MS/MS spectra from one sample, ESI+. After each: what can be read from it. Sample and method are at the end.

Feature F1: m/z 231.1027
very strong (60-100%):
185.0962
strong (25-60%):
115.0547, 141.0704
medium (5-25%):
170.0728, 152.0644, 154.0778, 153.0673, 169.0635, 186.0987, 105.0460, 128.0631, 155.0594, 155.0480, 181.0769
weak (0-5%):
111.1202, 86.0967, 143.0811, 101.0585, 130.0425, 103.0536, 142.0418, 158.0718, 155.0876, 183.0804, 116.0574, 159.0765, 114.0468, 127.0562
Fragments with one fitting formula: 141.0704 C11H9+, 115.0547 C9H7+. Eluted at 12.6 min.

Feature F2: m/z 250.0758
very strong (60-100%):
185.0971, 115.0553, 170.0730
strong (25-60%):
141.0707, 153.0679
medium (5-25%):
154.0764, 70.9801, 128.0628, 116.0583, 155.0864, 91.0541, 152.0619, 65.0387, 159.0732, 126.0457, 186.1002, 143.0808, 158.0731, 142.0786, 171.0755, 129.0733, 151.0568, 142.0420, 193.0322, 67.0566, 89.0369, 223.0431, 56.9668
Fragments with one fitting formula: 91.0541 C7H7+, 65.0387 C5H5+. Eluted at 12.6 min.

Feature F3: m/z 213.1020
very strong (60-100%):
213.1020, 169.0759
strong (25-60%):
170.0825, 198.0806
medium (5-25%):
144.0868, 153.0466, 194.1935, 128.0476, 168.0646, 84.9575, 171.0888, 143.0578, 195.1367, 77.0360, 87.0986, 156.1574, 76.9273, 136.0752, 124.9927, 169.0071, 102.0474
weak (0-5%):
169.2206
C13H13N2O+; most likely C13H12N2O as [M+H]+. No structure assigned. Eluted at 12.5 min.

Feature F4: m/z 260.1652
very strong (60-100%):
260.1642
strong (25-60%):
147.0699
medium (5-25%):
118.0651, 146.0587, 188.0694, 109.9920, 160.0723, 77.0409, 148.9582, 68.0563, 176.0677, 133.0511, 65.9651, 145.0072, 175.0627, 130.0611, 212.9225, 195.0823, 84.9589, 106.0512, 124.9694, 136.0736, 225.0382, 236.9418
Composition C16H22NO2+; not identified further. A better scan would help confirm this. Eluted at 12.5 min.

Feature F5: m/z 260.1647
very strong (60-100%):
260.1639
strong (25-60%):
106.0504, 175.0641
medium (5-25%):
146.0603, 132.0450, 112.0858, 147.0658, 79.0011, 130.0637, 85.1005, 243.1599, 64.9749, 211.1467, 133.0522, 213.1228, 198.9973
Best ion formula, uncertain: C16H22NO2+. Eluted at 12.5 min.

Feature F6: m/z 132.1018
very strong (60-100%):
86.0962 [C5H12N+]
medium (5-25%):
73.0639, 88.0131, 87.0236, 97.0660, 115.0536, 69.0699 [C5H9+], 104.0071
[M+H]+ of C6H13NO2; a weak lead is Leucine, CC(C)CC(N)C(=O)O or something close to it. Likely class: Carboxylic acids and derivatives. A better scan would help confirm this. Eluted at 12.5 min.
Ranked candidates for C6H13NO2 [M+H]+: Leucine, CC(C)CC(N)C(=O)O (0.58) | Isoleucine, CCC(C)C(N)C(=O)O (0.11) | something else (0.31)

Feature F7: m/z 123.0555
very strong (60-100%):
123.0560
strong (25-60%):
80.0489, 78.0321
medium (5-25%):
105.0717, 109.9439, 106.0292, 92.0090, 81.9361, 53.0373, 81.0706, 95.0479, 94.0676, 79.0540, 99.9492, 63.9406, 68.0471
Likely Nicotinamide, NC(=O)c1cccnc1 (C6H6N2O, [M+H]+). Eluted at 12.7 min.

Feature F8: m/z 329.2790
very strong (60-100%):
84.0806 [C5H10N+]
strong (25-60%):
129.1030 [C6H13N2O+], 130.0865 [C6H12NO2+], 147.1134 [C6H15N2O2+]
medium (5-25%):
57.0711, 67.0538 [C5H7+], 71.0856 [C5H11+], 81.0184, 329.2811 [C18H37N2O3+ precursor], 145.0464, 130.1052, 181.0776, 98.9833, 131.0903, 85.0828, 183.1813, 169.0994, 273.1166, 201.1258
weak (0-5%):
75.0430, 109.1022 [C8H13+], 169.0058, 136.0078, 239.1356, 200.2022, 252.0351, 67.9889, 251.0533
Composition C18H37N2O3+; not identified further. Likely class: Carboxylic acids and derivatives. A better scan would help confirm this. Eluted at 12.4 min.
Ranked candidates for C18H36N2O3 [M+H]+: Lauroyl Lysine, CCCCCCCCCCCC(=O)NCCCCC(N)C(=O)O (0.26) | Lys-C12:0, CCCCCCCCCCCC(=O)NC(CCCCN)C(=O)O (0.07) | something else (0.67)

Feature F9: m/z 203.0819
very strong (60-100%):
185.0720 [C11H9N2O+]
medium (5-25%):
130.0658 [C9H8N+], 203.0816 [C11H11N2O2+ precursor], 186.0744, 77.0389 [C6H5+], 156.0689, 130.0408, 157.0751, 140.0487 [C10H6N+], 120.0438 [C7H6NO+], 75.0218, 129.0440 [C8H5N2+], 175.0527
weak (0-5%):
82.0278, 102.0349 [C7H4N+], 115.0537 [C9H7+], 103.0537 [C8H7+], 131.0479, 141.0486, 162.9761, 117.9341, 118.0534, 155.0623, 104.0259
Tentatively Vasicinone, O=c1c2ccccc2nc2n1CCC2O (C11H10N2O2, [M+H]+). Likely class: Diazanaphthalenes. Eluted at 12.5 min.
Ranked candidates for C11H10N2O2 [M+H]+: Vasicinone, O=c1c2ccccc2nc2n1CCC2O (0.64) | something else (0.36)

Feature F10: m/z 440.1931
very strong (60-100%):
167.0607 [C11H7N2+]
strong (25-60%):
280.1454 [C17H18N3O+]
medium (5-25%):
185.0714 [C11H9N2O+], 168.0632, 308.1411, 107.0494 [C7H7O+], 136.0764 [C8H10NO+], 113.0384 [C9H5+], 220.9173, 118.0399 [C6H4N3+], 203.1778, 280.1218
weak (0-5%):
361.2133, 396.1688, 209.0657, 122.0228, 123.0808 [C8H11O+], 432.6906, 140.0493 [C10H6N+], 192.0678, 385.9021, 221.0691, 336.1696, 194.0604, 195.0526, 138.9877, 393.3065, 309.1423
Best ion formula, uncertain: C22H26N5O5+. A better scan would help confirm this. Eluted at 12.5 min.

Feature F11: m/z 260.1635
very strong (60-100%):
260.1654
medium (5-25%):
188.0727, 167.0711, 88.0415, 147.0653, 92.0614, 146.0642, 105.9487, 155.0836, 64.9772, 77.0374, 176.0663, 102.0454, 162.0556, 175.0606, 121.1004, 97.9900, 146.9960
Composition C16H22NO2+; not identified further. A better scan would help confirm this. Eluted at 12.5 min.

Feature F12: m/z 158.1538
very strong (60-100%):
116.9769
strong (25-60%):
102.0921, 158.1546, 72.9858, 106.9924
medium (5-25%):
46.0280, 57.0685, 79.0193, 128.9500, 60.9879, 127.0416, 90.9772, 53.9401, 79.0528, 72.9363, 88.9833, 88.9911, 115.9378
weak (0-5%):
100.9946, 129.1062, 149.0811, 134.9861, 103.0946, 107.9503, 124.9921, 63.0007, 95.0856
C9H20NO+; most likely C9H19NO as [M+H]+. No structure assigned. Some main peaks are unassigned, so the spectrum may be mixed. Eluted at 12.5 min.

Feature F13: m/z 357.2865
very strong (60-100%):
70.0649 [C4H8N+], 357.2858 [C18H37N4O3+ precursor], 158.0931 [C6H12N3O2+]
strong (25-60%):
175.1179, 57.0695 [C4H9+]
medium (5-25%):
340.2628, 185.0982, 298.2360, 112.0882, 116.0706 [C5H10NO2+], 119.0942, 115.0865 [C5H11N2O+], 152.0599, 74.0609 [C3H8NO+], 95.0855 [C7H11+], 60.0568, 298.1773, 170.0715, 176.1210, 275.0631, 68.0575, 185.0663, 81.0778, 125.0682, 313.2946, 275.0884, 317.0951, 171.0447 [C11H7O2+]
[M+H]+ of C18H36N4O3; a weak lead is Arg-C12:0, CCCCCCCCCCCC(=O)NC(CCCNC(=N)N)C(=O)O or something close to it. Likely class: Carboxylic acids and derivatives. Eluted at 12.6 min.
Ranked candidates for C18H36N4O3 [M+H]+: Arg-C12:0, CCCCCCCCCCCC(=O)NC(CCCNC(=N)N)C(=O)O (0.52) | something else (0.48)

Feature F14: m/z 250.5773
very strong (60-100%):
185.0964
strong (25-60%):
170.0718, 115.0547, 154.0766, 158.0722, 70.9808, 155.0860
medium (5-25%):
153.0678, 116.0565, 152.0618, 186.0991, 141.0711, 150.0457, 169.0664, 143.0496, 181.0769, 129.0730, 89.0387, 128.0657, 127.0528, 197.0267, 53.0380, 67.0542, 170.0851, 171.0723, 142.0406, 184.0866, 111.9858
No confident match or formula. Eluted at 12.6 min.

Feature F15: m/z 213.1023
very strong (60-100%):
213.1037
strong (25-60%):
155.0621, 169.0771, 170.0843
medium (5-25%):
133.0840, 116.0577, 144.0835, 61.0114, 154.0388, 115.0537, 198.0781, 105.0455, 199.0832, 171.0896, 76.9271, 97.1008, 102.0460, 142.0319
Composition C13H13N2O+; not identified further. Eluted at 12.5 min.

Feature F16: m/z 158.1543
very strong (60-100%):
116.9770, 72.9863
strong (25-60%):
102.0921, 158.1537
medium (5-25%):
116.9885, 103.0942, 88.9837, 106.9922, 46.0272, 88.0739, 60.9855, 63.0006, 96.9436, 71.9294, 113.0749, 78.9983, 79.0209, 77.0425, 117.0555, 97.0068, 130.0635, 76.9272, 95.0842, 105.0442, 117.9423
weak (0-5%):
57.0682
C9H20NO+; most likely C9H19NO as [M+H]+. No structure assigned. Some main peaks are unassigned, so the spectrum may be mixed. Eluted at 12.5 min.

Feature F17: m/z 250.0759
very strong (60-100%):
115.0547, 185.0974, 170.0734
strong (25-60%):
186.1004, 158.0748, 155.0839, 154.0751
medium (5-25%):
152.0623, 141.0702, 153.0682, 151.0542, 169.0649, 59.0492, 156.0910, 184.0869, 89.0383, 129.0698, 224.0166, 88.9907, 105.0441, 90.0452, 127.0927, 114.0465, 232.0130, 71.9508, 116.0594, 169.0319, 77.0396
Fragments with one fitting formula: 141.0702 C11H9+, 129.0698 C10H9+, 115.0547 C9H7+, 59.0492 C3H7O+. Eluted at 12.6 min.

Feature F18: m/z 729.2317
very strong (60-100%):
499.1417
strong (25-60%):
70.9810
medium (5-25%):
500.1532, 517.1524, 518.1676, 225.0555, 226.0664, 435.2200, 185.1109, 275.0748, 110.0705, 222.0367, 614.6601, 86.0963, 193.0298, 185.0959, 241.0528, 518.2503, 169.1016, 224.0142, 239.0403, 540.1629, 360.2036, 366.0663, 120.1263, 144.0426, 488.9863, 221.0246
Fragments with one fitting formula: 169.1016 C13H13+, 86.0963 C5H12N+. Eluted at 12.6 min.

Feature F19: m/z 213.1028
very strong (60-100%):
213.1031 [C13H13N2O+ precursor]
strong (25-60%):
170.0836 [C11H10N2+•], 105.0443 [C6H5N2+], 169.0769 [C11H9N2+]
medium (5-25%):
198.0799 [C12H10N2O+•], 155.0631, 77.0384 [C6H5+], 55.0531, 51.0230 [C4H3+], 67.0541 [C5H7+], 98.0597 [C5H8NO+], 69.0335 [C4H5O+], 153.0528, 144.0835, 129.0580 [C9H7N+•], 141.0020
weak (0-5%):
99.0848, 141.0686, 171.0878, 194.0700, 173.1367, 140.0490 [C10H6N+], 77.0315
C13H13N2O+; most likely C13H12N2O as [M+H]+. No structure assigned. Eluted at 12.4 min.
Ranked candidates for C13H12N2O [M+H]+: Harmine, COc1ccc2c(c1)[nH]c1c(C)nccc12 (0.29) | 6-Methoxyharman, COc1ccc2[nH]c3c(C)nccc3c2c1 (0.11) | 7-methoxy-1-methyl-2H-pyrido[3,4-b]indole, COc1ccc2c3cc[nH]c(C)c-3nc2c1 (0.03) | something else (0.57)

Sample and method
Organism or sample type: Pseudomonas aeruginosa
Acquired on: timsTOF Pro
Study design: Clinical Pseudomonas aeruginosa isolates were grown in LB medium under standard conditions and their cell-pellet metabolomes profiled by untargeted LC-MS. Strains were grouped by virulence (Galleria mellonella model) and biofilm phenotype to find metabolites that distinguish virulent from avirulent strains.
This injection: material: bacterial cell pellet; method: reversed-phase C18 LC-MS, ESI positive, timsTOF Pro; strain: isolate CH2706; time: grown to OD600 about 2; extract: methanol; medium: LB medium
Project: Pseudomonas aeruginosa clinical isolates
Keywords: Pseudomonas aeruginosa
